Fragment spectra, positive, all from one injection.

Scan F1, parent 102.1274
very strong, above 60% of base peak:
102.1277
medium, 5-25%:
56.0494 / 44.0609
Composition C6H16N+; not identified further. A better scan would help confirm this. It comes off at 373 s. Energy setting: 50.

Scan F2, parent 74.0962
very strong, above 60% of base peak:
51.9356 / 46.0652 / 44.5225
Composition C4H12N+; not identified further. A better scan would help confirm this. Much of the strong signal is not assigned to this ion. It comes off at 373 s. Energy setting: 50.

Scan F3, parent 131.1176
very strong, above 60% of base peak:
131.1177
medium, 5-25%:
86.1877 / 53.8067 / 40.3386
Best ion formula, uncertain: C6H15N2O+. A better scan would help confirm this. It comes off at 374 s. Energy setting: 50.

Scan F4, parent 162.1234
very strong, above 60% of base peak:
84.0446 [C4H6NO+ (C2H10N2O lost)]
strong, 25-60%:
78.3711 / 116.0714 [C5H10NO2+ (CH6N2 lost)] / 114.2263 / 49.3555
Composition C6H16N3O2+; not identified further. Estimated probability 0.98. It comes off at 373 s. Energy setting: 50.

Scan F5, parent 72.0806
very strong, above 60% of base peak:
72.0808 [precursor]
medium, 5-25%:
44.0495 [C2H6N+ (C2H4 lost)] / 55.0543 [C4H7+ (NH3 lost)] / 45.1330 / 43.0981 / 61.3587
Ion C4H10N+, likely [M+H]+ of C4H9N; structure open. Estimated probability 0.88. It comes off at 374 s. Energy setting: 50.
Candidates for C4H9N [M+H]+, with the chance of each: 34% Pyrrolidine, C1CCNC1; 3% butan-1-imine, CCCC=N; 63% none of these

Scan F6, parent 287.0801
very strong, above 60% of base peak:
177.0679 [C7H14O3P+ (C2H7O3P lost)]
strong, 25-60%:
97.0053 [CH6O3P+ (C8H15O3P lost)] / 81.0702 [C6H9+] / 99.2730 / 51.4695 / 116.2915 / 201.4851 / 138.2629
[M+H]+ of C9H20O6P2; a weak lead is CCC1(COP(C)(=O)OC)COP(C)(=O)OC1 or something close to it. Estimated probability 0.52. It comes off at 373 s. Energy setting: 50.
Candidates for C9H20O6P2 [M+H]+, with the chance of each: 45% CCC1(COP(C)(=O)OC)COP(C)(=O)OC1; 55% none of these

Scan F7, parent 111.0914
very strong, above 60% of base peak:
111.0916 [precursor]
medium, 5-25%:
70.0651 [C4H8N+ (C2H3N lost)]
weak, below 5%:
104.5913 / 77.3554
Composition C6H11N2+; not identified further. A better scan would help confirm this. Estimated probability 0.97. It comes off at 373 s. Energy setting: 50.

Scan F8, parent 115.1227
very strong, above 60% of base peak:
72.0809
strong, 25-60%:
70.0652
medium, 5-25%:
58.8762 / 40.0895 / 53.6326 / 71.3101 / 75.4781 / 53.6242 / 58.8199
Ion C6H15N2+, likely [M+H]+ of C6H14N2; structure open. It comes off at 373 s. Energy setting: 50.

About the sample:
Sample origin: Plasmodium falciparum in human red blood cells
Mass spectrometer: Thermo Orbitrap Exploris 240
Time: 8 h
Health: infected
Strain: PfD7-GFP
Material: red blood cells
Dose: 41 µM
Run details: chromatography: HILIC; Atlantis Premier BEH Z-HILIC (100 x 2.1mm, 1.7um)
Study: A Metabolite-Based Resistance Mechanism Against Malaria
